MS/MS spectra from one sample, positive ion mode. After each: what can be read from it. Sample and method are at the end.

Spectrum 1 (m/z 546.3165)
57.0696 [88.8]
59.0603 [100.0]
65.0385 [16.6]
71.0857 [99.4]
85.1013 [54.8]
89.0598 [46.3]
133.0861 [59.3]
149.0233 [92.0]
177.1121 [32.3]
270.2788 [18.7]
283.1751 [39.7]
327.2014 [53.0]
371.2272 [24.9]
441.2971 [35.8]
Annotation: Small ions: 133.0861 C6H13O3+, 89.0598 C4H9O2+, 85.1013 C6H13+, 71.0857 C5H11+, 65.0385 C5H5+, 59.0603 C2H7N2+, 57.0696 C4H9+. Often a marker: 133.0861 (polyethylene glycol unit), 89.0598 (polyethylene glycol unit); isomers are possible. Candidate ion formulas, none certain: C29H44N3O7+ (score 0.30, explains 84%). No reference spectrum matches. tR 864 s.

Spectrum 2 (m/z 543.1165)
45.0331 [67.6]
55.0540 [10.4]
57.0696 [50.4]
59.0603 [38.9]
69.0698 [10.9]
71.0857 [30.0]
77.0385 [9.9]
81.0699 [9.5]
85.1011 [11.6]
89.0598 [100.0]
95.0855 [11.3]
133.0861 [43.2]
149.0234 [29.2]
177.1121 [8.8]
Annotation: Small ions: 133.0861 C6H13O3+, 95.0855 C7H11+, 89.0598 C4H9O2+, 85.1011 C6H13+, 81.0699 C6H9+, 77.0385 C6H5+, 71.0857 C5H11+, 69.0698 C5H9+, 59.0603 C2H7N2+, 57.0696 C4H9+, 55.0540 C4H7+, 45.0331 C2H5O+. Often a marker: 133.0861 (polyethylene glycol unit), 89.0598 (polyethylene glycol unit); isomers are possible. Formula: undetermined. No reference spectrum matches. tR 864 s.

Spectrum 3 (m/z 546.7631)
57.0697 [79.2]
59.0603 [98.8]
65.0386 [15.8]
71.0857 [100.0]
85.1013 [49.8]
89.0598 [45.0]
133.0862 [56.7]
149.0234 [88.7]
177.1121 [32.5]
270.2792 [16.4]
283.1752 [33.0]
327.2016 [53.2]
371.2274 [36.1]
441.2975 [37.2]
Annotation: Small ions: 133.0862 C6H13O3+, 89.0598 C4H9O2+, 85.1013 C6H13+, 71.0857 C5H11+, 65.0386 C5H5+, 59.0603 C2H7N2+, 57.0697 C4H9+. Often a marker: 133.0862 (polyethylene glycol unit), 89.0598 (polyethylene glycol unit); isomers are possible. Formula: undetermined. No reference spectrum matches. tR 865 s.

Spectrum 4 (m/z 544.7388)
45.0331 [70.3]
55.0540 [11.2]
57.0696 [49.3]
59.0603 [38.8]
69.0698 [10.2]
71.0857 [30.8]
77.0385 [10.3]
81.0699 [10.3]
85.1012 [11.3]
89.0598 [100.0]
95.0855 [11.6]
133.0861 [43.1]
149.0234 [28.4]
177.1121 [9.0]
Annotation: Small ions: 133.0861 C6H13O3+, 95.0855 C7H11+, 89.0598 C4H9O2+, 85.1012 C6H13+, 81.0699 C6H9+, 77.0385 C6H5+, 71.0857 C5H11+, 69.0698 C5H9+, 59.0603 C2H7N2+, 57.0696 C4H9+, 55.0540 C4H7+, 45.0331 C2H5O+. Often a marker: 133.0861 (polyethylene glycol unit), 89.0598 (polyethylene glycol unit); isomers are possible. Formula: undetermined. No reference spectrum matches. tR 865 s.

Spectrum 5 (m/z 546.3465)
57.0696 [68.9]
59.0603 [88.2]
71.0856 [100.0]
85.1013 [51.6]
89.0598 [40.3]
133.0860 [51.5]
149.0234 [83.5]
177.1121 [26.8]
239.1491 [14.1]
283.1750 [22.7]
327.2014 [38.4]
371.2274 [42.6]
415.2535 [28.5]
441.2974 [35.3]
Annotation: Small ions: 133.0860 C6H13O3+, 89.0598 C4H9O2+, 85.1013 C6H13+, 71.0856 C5H11+, 59.0603 C2H7N2+, 57.0696 C4H9+. Often a marker: 133.0860 (polyethylene glycol unit), 89.0598 (polyethylene glycol unit); isomers are possible. Formula: undetermined. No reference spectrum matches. tR 867 s.

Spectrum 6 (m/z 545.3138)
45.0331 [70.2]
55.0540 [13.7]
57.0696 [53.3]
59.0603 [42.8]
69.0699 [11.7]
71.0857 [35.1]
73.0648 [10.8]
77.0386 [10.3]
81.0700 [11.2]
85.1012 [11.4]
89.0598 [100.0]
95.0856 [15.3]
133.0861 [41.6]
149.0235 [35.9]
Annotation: Small ions: 133.0861 C6H13O3+, 95.0856 C7H11+, 89.0598 C4H9O2+, 85.1012 C6H13+, 81.0700 C6H9+, 77.0386 C6H5+, 73.0648 C4H9O+, 71.0857 C5H11+, 69.0699 C5H9+, 59.0603 C2H7N2+, 57.0696 C4H9+, 55.0540 C4H7+, 45.0331 C2H5O+. Often a marker: 133.0861 (polyethylene glycol unit), 89.0598 (polyethylene glycol unit); isomers are possible. Formula: undetermined. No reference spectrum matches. tR 867 s.

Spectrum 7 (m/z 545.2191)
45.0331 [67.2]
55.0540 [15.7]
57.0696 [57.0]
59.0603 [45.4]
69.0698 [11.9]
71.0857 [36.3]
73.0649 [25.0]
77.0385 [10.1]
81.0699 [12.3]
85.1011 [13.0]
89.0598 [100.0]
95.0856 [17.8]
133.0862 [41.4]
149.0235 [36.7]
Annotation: Small ions: 133.0862 C6H13O3+, 95.0856 C7H11+, 89.0598 C4H9O2+, 85.1011 C6H13+, 81.0699 C6H9+, 77.0385 C6H5+, 73.0649 C4H9O+, 71.0857 C5H11+, 69.0698 C5H9+, 59.0603 C2H7N2+, 57.0696 C4H9+, 55.0540 C4H7+, 45.0331 C2H5O+. Often a marker: 133.0862 (polyethylene glycol unit), 89.0598 (polyethylene glycol unit); isomers are possible. Candidate ion formulas, none certain: C20H37N2O15+ (score 0.39, explains 100%). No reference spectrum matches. tR 868 s.

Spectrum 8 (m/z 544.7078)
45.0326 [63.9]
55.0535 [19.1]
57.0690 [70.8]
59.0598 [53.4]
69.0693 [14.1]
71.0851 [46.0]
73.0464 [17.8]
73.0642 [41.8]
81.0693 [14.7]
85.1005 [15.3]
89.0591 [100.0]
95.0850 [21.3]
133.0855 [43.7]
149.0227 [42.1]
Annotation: Formula: undetermined. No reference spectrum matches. tR 871 s.

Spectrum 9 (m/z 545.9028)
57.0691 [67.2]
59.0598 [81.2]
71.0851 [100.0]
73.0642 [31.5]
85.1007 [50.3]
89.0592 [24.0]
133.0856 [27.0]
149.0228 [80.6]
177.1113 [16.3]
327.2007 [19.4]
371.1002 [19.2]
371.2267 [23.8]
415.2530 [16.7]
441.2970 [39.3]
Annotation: Small ions: 133.0856 C6H13O3+. Often a marker: 133.0856 (polyethylene glycol unit); isomers are possible. Formula: undetermined. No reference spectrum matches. tR 871 s.

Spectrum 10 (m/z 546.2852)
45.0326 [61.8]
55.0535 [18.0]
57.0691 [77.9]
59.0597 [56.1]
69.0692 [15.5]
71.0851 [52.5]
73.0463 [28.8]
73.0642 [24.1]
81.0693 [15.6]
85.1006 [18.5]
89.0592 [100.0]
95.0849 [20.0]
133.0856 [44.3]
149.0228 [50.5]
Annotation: Small ions: 133.0856 C6H13O3+. Often a marker: 133.0856 (polyethylene glycol unit); isomers are possible. Formula: undetermined. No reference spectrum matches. tR 871 s.

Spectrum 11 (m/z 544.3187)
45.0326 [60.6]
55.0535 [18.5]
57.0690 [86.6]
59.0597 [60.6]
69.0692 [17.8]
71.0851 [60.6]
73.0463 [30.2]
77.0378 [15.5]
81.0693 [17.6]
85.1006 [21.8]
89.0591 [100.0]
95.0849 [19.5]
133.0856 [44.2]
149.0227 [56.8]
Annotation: Small ions: 133.0856 C6H13O3+. Often a marker: 133.0856 (polyethylene glycol unit); isomers are possible. Formula: undetermined. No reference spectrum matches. tR 872 s.

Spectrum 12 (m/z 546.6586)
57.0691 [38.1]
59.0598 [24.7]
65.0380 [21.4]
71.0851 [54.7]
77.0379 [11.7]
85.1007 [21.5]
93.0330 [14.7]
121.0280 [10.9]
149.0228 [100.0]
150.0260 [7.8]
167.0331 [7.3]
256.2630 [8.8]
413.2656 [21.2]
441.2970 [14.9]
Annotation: Small ions: 121.0280 C7H5O2+. Formula: undetermined. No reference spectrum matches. tR 876 s.

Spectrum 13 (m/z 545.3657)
45.0326 [6.8] (C2H5O+)
51.0220 [7.1] (C4H3+)
57.0690 [37.4] (C4H9+)
59.0597 [14.7]
65.0380 [18.1] (C5H5+)
71.0850 [24.5] (C5H11+)
77.0379 [17.5] (C6H5+)
85.1005 [6.0] (C6H13+)
89.0591 [11.3] (C4H9O2+)
92.0251 [8.5]
133.0857 [5.9] (C6H13O3+)
149.0229 [100.0] (C8H5O3+)
150.0260 [7.2]
413.2650 [16.1]
Annotation: Ion formula probably C27H54NaO9+. The call may need more than this one scan. tR 877 s.
Possible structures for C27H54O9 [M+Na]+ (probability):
CCCCCCCCCCCCCOCCOCCOCCOCCOCCOCCOCC(=O)O (0.37)
none of these (0.63)

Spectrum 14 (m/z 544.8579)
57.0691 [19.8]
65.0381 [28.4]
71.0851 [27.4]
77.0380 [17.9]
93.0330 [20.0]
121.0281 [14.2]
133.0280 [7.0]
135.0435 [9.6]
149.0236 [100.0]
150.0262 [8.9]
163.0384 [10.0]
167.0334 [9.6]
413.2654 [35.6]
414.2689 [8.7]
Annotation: Small ions: 121.0281 C7H5O2+, 71.0851 C5H11+. Formula: undetermined. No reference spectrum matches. tR 880 s.

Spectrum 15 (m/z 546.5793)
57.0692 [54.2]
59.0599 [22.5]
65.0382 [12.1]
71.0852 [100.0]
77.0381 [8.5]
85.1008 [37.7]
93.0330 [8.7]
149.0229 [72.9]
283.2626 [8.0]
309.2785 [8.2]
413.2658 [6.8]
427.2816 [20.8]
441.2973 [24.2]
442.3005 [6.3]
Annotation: Small ions: 85.1008 C6H13+, 71.0852 C5H11+, 65.0382 C5H5+. Formula: undetermined. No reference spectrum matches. tR 883 s.

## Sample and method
Species named by the depositors: Water
Run details: method: pre-defined method, reversed-phase LC-HRMS; material: drinking water passive sampler extract
Keywords: Network
Accession: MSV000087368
